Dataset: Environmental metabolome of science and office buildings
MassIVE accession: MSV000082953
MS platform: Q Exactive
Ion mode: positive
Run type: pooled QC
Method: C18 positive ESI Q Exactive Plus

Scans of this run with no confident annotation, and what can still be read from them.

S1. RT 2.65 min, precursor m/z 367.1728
strong (>30%): 367.1727 [C17H28NaO7+ (precursor)]
medium (5-30%): 87.0440 [C4H7O2+] 89.0595 [C4H9O2+] 103.0388 [C4H7O3+] 140.0681 209.0802 [C11H13O4+] 266.1830 349.1636
weak (<5%): 59.0493 [C3H7O+] 70.0653 72.0808 80.0222 85.0283 [C4H5O2+] 86.0963 95.0487 [C6H7O+] 95.0852 [C7H11+] 99.0438 [C5H7O2+] 109.0644 [C7H9O+] 111.0432 [C6H7O2+] 113.0599 [C6H9O2+] 121.0644 [C8H9O+] 125.0959 [C8H13O+] 131.0697 [C6H11O3+] 133.0859 [C6H13O3+] 136.0753 145.0495 [C6H9O4+] 147.0651 [C6H11O4+] 151.0750 [C9H11O2+] 227.9904 239.1503 281.1373 [C15H21O5+ (C2H7NaO2 lost)] 291.1196 [C14H20NaO5+ (C3H8O2 lost)] 308.1941 309.1316 [C14H22NaO6+ (C3H6O lost)] 309.1668 [C15H26NaO5+ (C2H2O2 lost)] 351.1767
ID: Ion formula probably C17H28NaO7+.

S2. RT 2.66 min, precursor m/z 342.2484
strong (>30%): 89.0610 103.0768 133.0859 [C6H13O3+] 163.0752 [C10H11O2+] 297.1904 [C13H29O7+ (C2H7N lost)] 342.2475 [C15H36NO7+ (precursor)]
medium (5-30%): 59.0472 59.0505 87.0453 105.0349 147.1015 [C7H15O3+] 177.1121 [C8H17O4+] 181.0496 239.1486 [C10H23O6+] 298.1937 323.2520
weak (<5%): 70.0664 73.0296 96.0820 103.0404 114.0927 131.0717 151.0977 191.1290 209.1393 209.1658 210.1679 228.1798 253.1652 324.2540
ID: Likely formula C15H32O7 ([M+NH4]+, ion C15H36NO7+). A better scan would help confirm this.

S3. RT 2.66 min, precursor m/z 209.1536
strong (>30%): 55.0182 [C3H3O+] 71.0491 [C4H7O+] 93.0698 [C7H9+] 107.0854 [C8H11+] 119.0855 [C9H11+ (C4H10O2 lost)] 121.0647 [C8H9O+ (C5H12O lost)] 121.1011 [C9H13+ (C4H8O2 lost)] 123.0803 [C8H11O+ (C5H10O lost)] 131.0855 [C10H11+ (C3H10O2 lost)] 133.1011 [C10H13+ (C3H8O2 lost)] 149.0595 149.0960 [C10H13O+ (C3H8O lost)] 151.1116 [C10H15O+ (C3H6O lost)] 167.9768 173.1324 [C13H17+ (2 H2O lost)] 177.0545 185.9875 186.9651 209.1532 [C13H21O2+ (precursor)]
medium (5-30%): 84.9596 85.0648 [C5H9O+] 95.0855 [C7H11+] 99.0441 [C5H7O2+] 105.0698 [C8H9+] 109.0647 [C7H9O+] 109.1011 [C8H13+] 125.0596 [C7H9O2+ (C6H12 lost)] 135.0802 [C9H11O+ (C4H10O lost)] 149.1324 [C11H17+ (C2H4O2 lost)] 157.9925 163.1113 [C11H15O+ (C2H6O lost)] 166.1221 169.0495 191.0699 191.1055 191.1429 [C13H19O+ (H2O lost)]
ID: Likely formula C13H20O2 ([M+H]+, ion C13H21O2+).

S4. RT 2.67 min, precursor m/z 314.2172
strong (>30%): 59.0494 [C3H7O+] 89.0596 [C4H9O2+] 103.0753 [C5H11O2+ from *CCOCCOC] 133.0858 [C6H13O3+] 147.1015 [C7H15O3+ from *CCOCCOCCOC] 149.0596 [C9H9O2+] 297.1905 [C13H29O7+ (NH3 lost)]
medium (5-30%): 105.0334 [C7H5O+] 177.1120
weak (<5%): 104.0786 107.0702 209.1383 253.1648 298.1941
ID: [M+NH4]+ of C13H28O7, probably hexaethylene glycol monomethyl ether, COCCOCCOCCOCCOCCOCCO. Class: Organooxygen compounds.
Possible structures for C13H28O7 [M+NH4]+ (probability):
- hexaethylene glycol monomethyl ether, COCCOCCOCCOCCOCCOCCO (78%)
- something else (22%)

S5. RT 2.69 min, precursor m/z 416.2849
strong (>30%): 89.0596 [C4H9O2+] 133.0858 [C6H13O3+] 177.1120 [C8H17O4+] 371.2270 [C16H35O9+ (C2H7N lost)]
medium (5-30%): 221.1381 [C10H21O5+] 283.1745 [C12H27O7+] 327.2010 [C14H31O8+ (C4H11NO lost)] 372.2306 416.2849 [C18H42NO9+ (precursor)]
weak (<5%): 87.0440 90.0629 107.0703 134.0892 239.1491
ID: Likely formula C18H38O9 ([M+NH4]+, ion C18H42NO9+). Class: Organooxygen compounds.
Possible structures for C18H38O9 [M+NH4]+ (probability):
- 3,6,9,12,15,18,21,24-octaoxahexacosan-1-ol, CCOCCOCCOCCOCCOCCOCCOCCOCCO (41%)
- something else (59%)

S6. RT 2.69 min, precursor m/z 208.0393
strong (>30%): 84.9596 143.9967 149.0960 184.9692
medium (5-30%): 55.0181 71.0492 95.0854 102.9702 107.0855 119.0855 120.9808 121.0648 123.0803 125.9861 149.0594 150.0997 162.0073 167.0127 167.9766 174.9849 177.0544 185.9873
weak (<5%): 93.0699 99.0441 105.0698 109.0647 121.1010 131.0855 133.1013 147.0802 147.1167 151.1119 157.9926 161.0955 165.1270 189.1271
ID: By mass alone: 71.0492 C4H7O+, 55.0181 C3H3O+.

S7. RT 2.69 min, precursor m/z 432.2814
strong (>30%): 89.0596 [C4H9O2+ from *CCOCCO] 133.0858 [C6H13O3+ from *CCOCCOCCO] 371.2271 [C16H35O9+ from *OCCOCCOCCOCCOCCOCCOCCOCCO]
medium (5-30%): 87.0441 [C4H7O2+] 115.0560 159.0821 177.1119 [C8H17O4+ from *CCOCCOCCOCCO] 203.1082 372.2311
weak (<5%): 86.0965 90.0631 107.0701 114.0597 131.0701 134.0895 221.1382 283.1748 327.2010
ID: [M+NH4]+ of C18H38O10, probably Nonaethylene glycol, OCCOCCOCCOCCOCCOCCOCCOCCOCCO. Class: Organooxygen compounds.
Possible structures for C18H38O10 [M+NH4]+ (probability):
- Nonaethylene glycol, OCCOCCOCCOCCOCCOCCOCCOCCOCCO (85%)
- something else (15%)

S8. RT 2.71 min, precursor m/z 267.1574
strong (>30%): 267.1566 [C13H24NaO4+ (precursor)]
medium (5-30%): 89.0597 [C4H9O2+] 99.0440 [C5H7O2+] 109.0648 [C7H9O+] 209.1165 231.1401 244.0852 249.1119 249.1481
weak (<5%): 71.0492 [C4H7O+] 73.0284 [C3H5O2+] 81.0698 [C6H9+] 83.0854 [C6H11+] 85.0648 [C5H9O+] 95.0489 [C6H7O+] 95.0853 [C7H11+] 97.0649 [C6H9O+] 105.0700 [C8H9+] 107.0858 [C8H11+] 111.0802 [C7H11O+] 121.0648 [C8H9O+] 123.0803 [C8H11O+] 125.0596 [C7H9O2+] 133.0862 [C6H13O3+] 135.0804 [C9H11O+] 149.0961 [C10H13O+] 167.1060 [C10H15O2+] 173.0962 175.0965 [C8H15O4+ (C5H9Na lost)] 189.1275 [C13H17O+ (H7NaO3 lost)] 191.1065 207.1006 213.1100 [C9H18NaO4+ (C4H6 lost)] 221.1170 231.1037 244.8860
ID: Ion formula probably C13H24NaO4+. A better scan would help confirm this.

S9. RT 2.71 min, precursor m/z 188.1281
strong (>30%): 170.1174 [C9H16NO2+ (H2O lost)]
medium (5-30%): 83.0854 [C6H11+] 97.1011 [C7H13+ (C2H5NO3 lost)] 107.0854 [C8H11+ (CH7NO3 lost)] 124.1119 [C8H14N+ (CH2O2 + H2O lost)] 125.0960 [C8H13O+ (CH5NO2 lost)] 135.0803 [C9H11O+ (2 H2O + NH3 lost)] 142.1225 [C8H16NO+ (CH2O2 lost)] 152.1068 [C9H14NO+ (2 H2O lost)] 153.0908 [C9H13O2+ (H2O + NH3 lost)] 171.1204
weak (<5%): 55.0545 67.0543 79.0542 81.0698 93.0698 109.1011 123.0803 165.9817 166.0287 171.1015
ID: [M+H]+ of C9H17NO3; best candidate, uncertain: 9-amino-9-oxononanoic acid, NC(=O)CCCCCCCC(=O)O. Class: Fatty Acyls.
Possible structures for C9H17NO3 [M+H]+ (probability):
- 9-amino-9-oxononanoic acid, NC(=O)CCCCCCCC(=O)O (52%)
- 8-amino-7-oxononanoic acid, CC(N)C(=O)CCCCCC(=O)O (7%)
- 8-amino-2-methyl-8-oxooctanoic acid, CC(CCCCCC(N)=O)C(=O)O (5%)
- something else (36%)

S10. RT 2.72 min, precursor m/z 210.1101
strong (>30%): 210.1099 [C9H17NNaO3+ (precursor)]
medium (5-30%): 71.0491 [C4H7O+] 93.0698 [C7H9+] 95.0856 [C7H11+] 99.0440 [C5H7O2+] 105.0335 [C7H5O+] 107.0854 [C8H11+] 109.0647 [C7H9O+] 123.0803 [C8H11O+ (CH6NNaO2 lost)] 133.1011 135.0802 [C9H11O+ (H6NNaO2 lost)] 149.0597 149.0960 151.0752 [C9H11O2+ (H6NNaO lost)] 151.1116 153.0908 [C9H13O2+ (H4NNaO lost)] 167.0703 169.0494 186.9650 193.1215
weak (<5%): 55.0181 [C3H3O+] 69.0335 [C4H5O+] 81.0698 [C6H9+] 83.0854 [C6H11+] 95.0490 [C6H7O+] 105.0698 [C8H9+] 109.1011 [C8H13+] 119.0853 [C9H11+ (H6NNaO3 lost)] 121.1014 [C9H13+ (H4NNaO3 lost)] 125.0598 [C7H9O2+ (C2H8NNaO lost)] 131.0853 141.0544 [C7H9O3+ (C2H8NNa lost)] 165.0908 175.1115 177.0546 193.0856
ID: Ion formula probably C9H17NNaO3+. This ion alone may not settle the call.

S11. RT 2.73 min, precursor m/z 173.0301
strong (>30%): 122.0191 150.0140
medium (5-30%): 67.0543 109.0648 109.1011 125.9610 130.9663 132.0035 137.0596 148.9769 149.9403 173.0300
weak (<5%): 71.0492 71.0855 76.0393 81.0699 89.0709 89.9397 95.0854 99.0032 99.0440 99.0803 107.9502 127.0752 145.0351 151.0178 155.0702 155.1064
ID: Unknown.

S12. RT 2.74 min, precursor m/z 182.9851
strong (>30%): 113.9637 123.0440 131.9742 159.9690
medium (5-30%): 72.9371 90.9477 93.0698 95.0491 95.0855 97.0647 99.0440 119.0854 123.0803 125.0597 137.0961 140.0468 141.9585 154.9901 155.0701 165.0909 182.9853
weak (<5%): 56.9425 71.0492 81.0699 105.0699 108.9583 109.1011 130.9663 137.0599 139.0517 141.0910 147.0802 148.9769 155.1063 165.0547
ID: Likely iron adduct ion: FeC5H7N2O2+.

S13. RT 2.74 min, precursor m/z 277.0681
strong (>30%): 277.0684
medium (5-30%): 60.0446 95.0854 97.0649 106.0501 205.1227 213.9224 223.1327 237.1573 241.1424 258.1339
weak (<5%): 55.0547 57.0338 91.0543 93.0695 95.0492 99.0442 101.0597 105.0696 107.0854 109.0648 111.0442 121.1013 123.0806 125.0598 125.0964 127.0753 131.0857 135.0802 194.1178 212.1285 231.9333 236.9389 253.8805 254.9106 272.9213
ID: Ion formula C12H14NaO6+; adduct and structure open. This ion alone may not settle the call.

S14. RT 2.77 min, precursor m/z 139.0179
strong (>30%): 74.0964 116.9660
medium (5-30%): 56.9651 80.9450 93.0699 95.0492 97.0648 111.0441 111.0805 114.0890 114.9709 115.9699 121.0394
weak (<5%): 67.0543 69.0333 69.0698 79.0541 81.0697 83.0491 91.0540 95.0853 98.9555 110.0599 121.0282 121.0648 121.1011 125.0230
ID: Unassigned.

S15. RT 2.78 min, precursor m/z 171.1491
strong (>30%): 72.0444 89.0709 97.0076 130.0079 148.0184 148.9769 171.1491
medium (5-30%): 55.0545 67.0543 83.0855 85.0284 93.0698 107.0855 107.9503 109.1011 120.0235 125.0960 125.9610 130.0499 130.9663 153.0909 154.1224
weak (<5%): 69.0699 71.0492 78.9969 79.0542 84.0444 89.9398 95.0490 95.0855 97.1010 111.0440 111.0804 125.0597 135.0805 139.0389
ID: Ion formula C9H19N2O+; adduct and structure open. A better scan would help confirm this. Much of the strong signal is not assigned to this ion.

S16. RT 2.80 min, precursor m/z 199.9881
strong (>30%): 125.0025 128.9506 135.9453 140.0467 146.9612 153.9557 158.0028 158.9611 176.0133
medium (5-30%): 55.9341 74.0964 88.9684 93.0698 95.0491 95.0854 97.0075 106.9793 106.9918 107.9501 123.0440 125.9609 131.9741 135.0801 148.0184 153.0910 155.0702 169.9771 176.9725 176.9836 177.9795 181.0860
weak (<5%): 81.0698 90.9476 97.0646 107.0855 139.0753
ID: Likely iron adduct ion: FeC5H8N2O3+.
